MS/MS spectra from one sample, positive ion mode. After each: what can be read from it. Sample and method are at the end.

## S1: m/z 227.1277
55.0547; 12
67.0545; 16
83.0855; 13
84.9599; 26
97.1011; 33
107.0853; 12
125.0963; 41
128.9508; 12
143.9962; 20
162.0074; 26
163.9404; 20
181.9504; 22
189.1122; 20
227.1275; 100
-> Fragments with one fitting formula: 125.0963 C8H13O+, 107.0853 C8H11+, 97.1011 C7H13+, 83.0855 C6H11+, 67.0545 C5H7+, 55.0547 C4H7+. Formula: undetermined. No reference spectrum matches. It comes off at 3.2 min.

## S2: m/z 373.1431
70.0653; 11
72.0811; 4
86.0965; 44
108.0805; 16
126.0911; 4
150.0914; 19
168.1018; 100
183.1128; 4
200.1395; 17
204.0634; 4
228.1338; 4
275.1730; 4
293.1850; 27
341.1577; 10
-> Fragments with one fitting formula: 150.0914 C9H12NO+, 108.0805 C7H10N+, 86.0965 C5H12N+, 70.0653 C4H8N+. Commonly read as 86.0965 (leucine or isoleucine immonium), though other structures fit. Formula: undetermined. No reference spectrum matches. It comes off at 3.2 min.

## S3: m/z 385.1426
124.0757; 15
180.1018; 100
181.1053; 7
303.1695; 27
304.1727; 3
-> Fragments with one fitting formula: 124.0757 C7H10NO+. Tentative formulas, best first: C17H25N2O6S+ 0.30. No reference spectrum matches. It comes off at 3.2 min.

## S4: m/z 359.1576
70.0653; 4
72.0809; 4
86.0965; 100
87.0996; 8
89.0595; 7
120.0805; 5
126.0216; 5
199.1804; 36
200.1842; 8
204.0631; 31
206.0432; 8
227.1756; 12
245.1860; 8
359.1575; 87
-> C17H24N2NaO5+; most likely C17H24N2O5 as [M+Na]+. No structure assigned. Confidence 0.78. It comes off at 3.2 min.
Assigned peaks: 72.0809 C4H10N+ | 86.0965 C5H12N+ | 120.0805 C8H10N+ | 204.0631 C9H11NNaO3+ | 206.0432 C8H9NNaO4+ | 359.1575 C17H24N2NaO5+ (precursor)

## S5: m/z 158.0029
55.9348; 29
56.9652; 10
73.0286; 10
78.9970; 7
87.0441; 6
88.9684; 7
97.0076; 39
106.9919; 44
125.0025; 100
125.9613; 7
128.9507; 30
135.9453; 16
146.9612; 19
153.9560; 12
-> Formula: undetermined. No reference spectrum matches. It comes off at 3.2 min.

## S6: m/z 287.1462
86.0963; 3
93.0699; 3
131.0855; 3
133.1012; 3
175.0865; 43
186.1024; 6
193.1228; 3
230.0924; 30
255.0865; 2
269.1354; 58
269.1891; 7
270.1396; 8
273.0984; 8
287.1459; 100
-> Best ion formula, uncertain: C12H24NaO6+. It comes off at 3.2 min.

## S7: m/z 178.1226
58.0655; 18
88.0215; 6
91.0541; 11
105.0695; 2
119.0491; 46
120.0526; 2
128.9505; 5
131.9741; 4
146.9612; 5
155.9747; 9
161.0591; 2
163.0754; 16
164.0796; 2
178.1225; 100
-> C11H16NO+; most likely C11H15NO as [M+H]+. No structure assigned. This scan alone may not settle the call. Confidence 0.89. It comes off at 3.2 min.
Assigned peaks: 58.0655 C3H8N+ | 91.0541 C7H7+ (C4H9NO lost) | 119.0491 C8H7O+ (C3H9N lost) | 178.1225 C11H16NO+ (precursor)

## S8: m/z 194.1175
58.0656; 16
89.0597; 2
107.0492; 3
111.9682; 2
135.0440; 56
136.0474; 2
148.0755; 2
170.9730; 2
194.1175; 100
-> [M]+ of C11H16NO2; best candidate, uncertain: (4-carboxyphenyl)methyl-trimethylazanium, C[N+](C)(C)Cc1ccc(C(=O)O)cc1. Confidence 0.57. It comes off at 3.2 min.
Assigned peaks: 58.0656 C3H8N+ | 107.0492 C7H7O+ (C4H9NO lost) | 135.0440 C8H7O2+ (C3H9N lost) | 148.0755 C9H10NO+ (C2H6O lost) | 194.1175 C11H16NO2+ (precursor)
Ranked candidates for C11H16NO2 [M]+: (4-carboxyphenyl)methyl-trimethylazanium, C[N+](C)(C)Cc1ccc(C(=O)O)cc1, p=57% | (3-carboxyphenyl)methyl-trimethylazanium, C[N+](C)(C)Cc1cccc(C(=O)O)c1, p=6% | none of these, p=37%

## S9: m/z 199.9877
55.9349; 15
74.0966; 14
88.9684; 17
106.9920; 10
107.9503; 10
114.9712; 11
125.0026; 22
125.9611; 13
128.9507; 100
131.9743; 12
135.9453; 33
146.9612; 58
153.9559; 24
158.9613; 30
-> Reads as inorganic or metal-containing ion. Confidence 0.80. It comes off at 3.2 min.

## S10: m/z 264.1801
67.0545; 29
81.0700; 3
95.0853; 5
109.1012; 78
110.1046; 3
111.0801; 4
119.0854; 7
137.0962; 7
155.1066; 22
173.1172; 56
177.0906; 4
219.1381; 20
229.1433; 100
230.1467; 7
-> Tentatively the lipid MG 9:1;O (C12H22O5, [M+NH4]+). Confidence 0.56. It comes off at 3.3 min.
Assigned peaks: 67.0545 C5H7+ | 95.0853 C7H11+ | 109.1012 C8H13+ | 119.0854 C9H11+ | 137.0962 C9H13O+ | 155.1066 C9H15O2+ | 173.1172 C9H17O3+ (C3H9NO2 lost) | 229.1433 C12H21O4+ (H2O + NH3 lost)

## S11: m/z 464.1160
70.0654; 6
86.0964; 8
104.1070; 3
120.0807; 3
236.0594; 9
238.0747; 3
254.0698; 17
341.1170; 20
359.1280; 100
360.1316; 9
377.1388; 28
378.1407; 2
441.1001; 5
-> Fragments with one fitting formula: 86.0964 C5H12N+, 70.0654 C4H8N+. Tentative formulas, best first: C25H22NO6S+ 0.36. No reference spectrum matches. It comes off at 3.3 min.

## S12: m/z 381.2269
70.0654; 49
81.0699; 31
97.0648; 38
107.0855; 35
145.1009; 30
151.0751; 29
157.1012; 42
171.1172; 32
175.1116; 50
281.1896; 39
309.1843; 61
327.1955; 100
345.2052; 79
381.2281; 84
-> Losses from the precursor: 2 H2O to 345.2052, 3 H2O to 327.1955. Fragments with one fitting formula: 171.1172 C13H15+, 157.1012 C12H13+, 145.1009 C11H13+, 107.0855 C8H11+, 97.0648 C6H9O+, 81.0699 C6H9+, 70.0654 C4H8N+. Commonly read as 70.0654 (proline immonium), though other structures fit. Formula: undetermined. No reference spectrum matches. It comes off at 3.3 min.

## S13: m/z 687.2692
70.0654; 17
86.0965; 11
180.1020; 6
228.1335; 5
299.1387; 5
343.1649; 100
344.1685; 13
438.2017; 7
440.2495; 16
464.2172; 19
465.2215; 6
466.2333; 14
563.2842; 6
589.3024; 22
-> Fragments with one fitting formula: 86.0965 C5H12N+, 70.0654 C4H8N+. Commonly read as 70.0654 (proline immonium), though other structures fit. Tentative formulas, best first: C33H43N4O10S+ 0.11. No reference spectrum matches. It comes off at 3.3 min.

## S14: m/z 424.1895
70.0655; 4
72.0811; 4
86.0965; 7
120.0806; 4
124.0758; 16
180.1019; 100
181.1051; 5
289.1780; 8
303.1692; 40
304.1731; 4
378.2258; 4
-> Fragments with one fitting formula: 124.0758 C7H10NO+, 86.0965 C5H12N+. Tentative formulas, best first: C20H30N3O5S+ 0.45. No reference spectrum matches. It comes off at 3.3 min.

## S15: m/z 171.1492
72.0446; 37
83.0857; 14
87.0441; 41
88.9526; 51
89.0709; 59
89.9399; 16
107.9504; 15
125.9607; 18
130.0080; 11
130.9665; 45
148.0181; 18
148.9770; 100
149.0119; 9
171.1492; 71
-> C9H19N2O+; most likely C9H18N2O as [M+H]+. No structure assigned. Much of the strong signal is not assigned to this ion. It comes off at 3.3 min.

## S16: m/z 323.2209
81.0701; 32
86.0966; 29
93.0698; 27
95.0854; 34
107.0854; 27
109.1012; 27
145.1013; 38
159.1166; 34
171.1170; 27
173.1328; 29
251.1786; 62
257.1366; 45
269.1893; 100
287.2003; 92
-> Losses from the precursor: 2 H2O to 287.2003, 3 H2O to 269.1893. Fragments with one fitting formula: 173.1328 C13H17+, 159.1166 C12H15+, 145.1013 C11H13+, 109.1012 C8H13+, 107.0854 C8H11+, 95.0854 C7H11+, 93.0698 C7H9+, 86.0966 C5H12N+, 81.0701 C6H9+. Commonly read as 86.0966 (leucine or isoleucine immonium), though other structures fit. Formula: undetermined. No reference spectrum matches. It comes off at 3.3 min.

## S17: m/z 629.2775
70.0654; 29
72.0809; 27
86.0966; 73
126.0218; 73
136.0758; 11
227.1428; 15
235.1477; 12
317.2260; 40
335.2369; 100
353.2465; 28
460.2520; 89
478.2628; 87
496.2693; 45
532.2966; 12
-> Best ion formula, uncertain: C26H49N2O11S2+. Confidence 0.62. It comes off at 3.3 min.
Assigned peaks: 70.0654 C4H8N+ | 72.0809 C4H10N+ | 86.0966 C5H12N+ | 126.0218 C2H8NO3S+ | 136.0758 C8H10NO+ | 227.1428 C16H19O+ | 478.2628 C22H40NO10+

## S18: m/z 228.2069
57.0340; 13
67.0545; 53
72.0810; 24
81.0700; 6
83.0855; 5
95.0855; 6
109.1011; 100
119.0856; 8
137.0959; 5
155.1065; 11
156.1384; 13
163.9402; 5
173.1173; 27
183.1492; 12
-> Best ion formula, uncertain: C12H26N3O+. This scan alone may not settle the call. Confidence 0.90. It comes off at 3.3 min.
Assigned peaks: 57.0340 C3H5O+ | 67.0545 C5H7+ | 72.0810 C4H10N+ | 81.0700 C6H9+ | 83.0855 C6H11+ | 95.0855 C7H11+ | 109.1011 C8H13+ | 119.0856 C9H11+ | 156.1384 C9H18NO+ (C3H8N2 lost) | 183.1492 C10H19N2O+ (C2H7N lost)

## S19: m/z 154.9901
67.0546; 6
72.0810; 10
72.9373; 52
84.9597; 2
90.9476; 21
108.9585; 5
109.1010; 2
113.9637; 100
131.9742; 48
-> Reads as inorganic or metal-containing ion. Confidence 0.80. It comes off at 3.3 min.

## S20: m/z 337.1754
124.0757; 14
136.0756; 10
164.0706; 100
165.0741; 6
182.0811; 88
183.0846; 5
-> C17H25N2O5+; most likely C17H24N2O5 as [M+H]+. No structure assigned. This scan alone may not settle the call. Confidence 0.74. It comes off at 3.3 min.
Assigned peaks: 124.0757 C7H10NO+ | 136.0756 C8H10NO+ | 164.0706 C9H10NO2+ | 182.0811 C9H12NO3+

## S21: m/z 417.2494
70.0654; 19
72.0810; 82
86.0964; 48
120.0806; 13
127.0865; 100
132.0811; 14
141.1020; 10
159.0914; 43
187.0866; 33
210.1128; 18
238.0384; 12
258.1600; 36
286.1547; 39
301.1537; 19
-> [M+H]+ of C22H32N4O4; a weak lead is CC(C)CC(NC(=O)C(N)C(C)C)C(=O)NC(Cc1c[nH]c2ccccc12)C(=O)O or something close to it. Class: Polypeptides. Confidence 0.52. It comes off at 3.4 min.
Assigned peaks: 70.0654 C4H8N+ | 72.0810 C4H10N+ | 86.0964 C5H12N+ | 120.0806 C8H10N+ | 127.0865 C6H11N2O+ | 132.0811 C9H10N+ | 141.1020 C7H13N2O+ | 159.0914 C10H11N2+ | 187.0866 C11H11N2O+ | 210.1128 C11H16NO3+ | 258.1600 C15H20N3O+ | 286.1547 C16H20N3O2+ | 301.1537 C17H21N2O3+
Ranked candidates for C22H32N4O4 [M+H]+: CC(C)CC(NC(=O)C(N)C(C)C)C(=O)NC(Cc1c[nH]c2ccccc12)C(=O)O, p=14% | CCC(C)C(NC(=O)C(N)C(C)C)C(=O)NC(Cc1c[nH]c2ccccc12)C(=O)O, p=5% | none of these, p=81%

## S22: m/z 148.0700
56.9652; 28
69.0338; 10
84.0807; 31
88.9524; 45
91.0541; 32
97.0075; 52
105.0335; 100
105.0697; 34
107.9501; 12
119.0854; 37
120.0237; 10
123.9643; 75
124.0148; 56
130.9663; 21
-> Formula: undetermined. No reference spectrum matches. It comes off at 3.4 min.

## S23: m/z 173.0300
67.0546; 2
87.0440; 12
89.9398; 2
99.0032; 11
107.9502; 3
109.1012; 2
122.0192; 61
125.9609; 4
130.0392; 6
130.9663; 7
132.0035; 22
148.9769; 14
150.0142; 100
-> Reads as inorganic or metal-containing ion. This scan alone may not settle the call. Confidence 0.78. It comes off at 3.4 min.

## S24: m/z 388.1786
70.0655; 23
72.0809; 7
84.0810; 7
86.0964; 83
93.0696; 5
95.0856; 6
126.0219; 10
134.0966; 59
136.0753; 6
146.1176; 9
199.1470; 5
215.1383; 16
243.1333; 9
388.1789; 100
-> [M+H]+ of C21H26ClN3O2, probably Acranil, CCN(CC)CC(O)CNc1c2ccc(Cl)cc2nc2ccc(OC)cc12. Confidence 0.76. It comes off at 3.4 min.
Assigned peaks: 70.0655 C4H8N+ | 72.0809 C4H10N+ (piece *N(CC)CC) | 84.0810 C5H10N+ | 86.0964 C5H12N+ (piece *CN(CC)CC) | 93.0696 C7H9+ | 95.0856 C7H11+ | 134.0966 C9H12N+ | 136.0753 C8H10NO+ | 146.1176 C7H16NO2+ | 388.1789 C21H27ClN3O2+ (precursor)
Ranked candidates for C21H26ClN3O2 [M+H]+: Acranil, CCN(CC)CC(O)CNc1c2ccc(Cl)cc2nc2ccc(OC)cc12, p=76% | none of these, p=24%

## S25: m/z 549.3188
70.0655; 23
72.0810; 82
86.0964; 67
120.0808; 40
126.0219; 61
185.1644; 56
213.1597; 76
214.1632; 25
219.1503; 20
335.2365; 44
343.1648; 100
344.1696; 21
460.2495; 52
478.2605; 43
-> Best ion formula, uncertain: C26H49N2O8S+. Class: Steroids and steroid derivatives. This scan alone may not settle the call. Confidence 0.70. It comes off at 3.4 min.
Assigned peaks: 70.0655 C4H8N+ | 72.0810 C4H10N+ | 86.0964 C5H12N+ | 120.0808 C8H10N+ | 126.0219 C2H8NO3S+ | 185.1644 C10H21N2O+ | 213.1597 C11H21N2O2+ | 460.2495 C23H40O7S+• | 478.2605 C26H40NO5S+ (H9NO3 lost)

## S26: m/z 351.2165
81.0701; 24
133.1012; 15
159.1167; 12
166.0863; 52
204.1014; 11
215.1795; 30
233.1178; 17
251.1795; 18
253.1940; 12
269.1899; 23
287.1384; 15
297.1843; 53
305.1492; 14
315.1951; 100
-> C20H31O5+; most likely C20H30O5 as [M+H]+. No structure assigned. Confidence 0.87. It comes off at 3.4 min.
Assigned peaks: 81.0701 C6H9+ | 133.1012 C10H13+ | 159.1167 C12H15+ | 215.1795 C16H23+ | 233.1178 C14H17O3+ | 251.1795 C19H23+ | 253.1940 C19H25+ (CH6O5 lost) | 269.1899 C19H25O+ (CH6O4 lost) | 297.1843 C20H25O2+ (3 H2O lost) | 315.1951 C20H27O3+ (2 H2O lost)

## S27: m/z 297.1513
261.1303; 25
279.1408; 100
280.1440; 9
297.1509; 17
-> Losses from the precursor: H2O to 279.1408, 2 H2O to 261.1303. Tentative formulas, best first: C16H25O3S+ 0.89. The first would be C16H24O3S as [M+H]+. If C16H25O3S+: fragments: 279.1408 C16H23O2S+, 261.1303 C16H21OS+. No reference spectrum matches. It comes off at 3.4 min.

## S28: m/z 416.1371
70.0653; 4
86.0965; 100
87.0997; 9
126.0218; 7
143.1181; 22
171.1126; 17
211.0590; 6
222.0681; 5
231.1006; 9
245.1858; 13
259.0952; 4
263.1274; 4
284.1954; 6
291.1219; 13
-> C18H26NO8S+; most likely C18H25NO8S as [M+H]+. No structure assigned. This scan alone may not settle the call. Confidence 0.73. It comes off at 3.5 min.
Assigned peaks: 70.0653 C4H8N+ | 86.0965 C5H12N+ | 126.0218 C2H8NO3S+ | 231.1006 C14H15O3+ | 263.1274 C15H19O4+ | 291.1219 C16H19O5+
Ranked candidates for C18H25NO8S [M+H]+: COC1=C(OC)C(=O)C(CC=C(C)CCC(=O)NCCS(=O)(=O)O)=C(C)C1=O (in silico), p=15% | none of these, p=85%

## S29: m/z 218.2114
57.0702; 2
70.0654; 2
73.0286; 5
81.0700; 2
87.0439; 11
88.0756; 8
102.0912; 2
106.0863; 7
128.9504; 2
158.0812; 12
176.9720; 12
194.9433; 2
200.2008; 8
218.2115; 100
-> Ion formula C12H28NO2+; adduct and structure open. Class: Fatty Acyls. Confidence 0.99. It comes off at 3.5 min.
Assigned peaks: 57.0702 C4H9+ | 73.0286 C3H5O2+ | 81.0700 C6H9+ | 87.0439 C4H7O2+ | 200.2008 C12H26NO+ (H2O lost) | 218.2115 C12H28NO2+ (precursor)

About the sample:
Sample origin: Mus musculus
Mass spectrometer: Q Exactive
Preparation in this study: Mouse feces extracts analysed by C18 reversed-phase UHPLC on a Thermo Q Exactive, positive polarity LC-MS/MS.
Run details: medium: high-fat diet; material: feces
Dataset: SEED - Fpr1
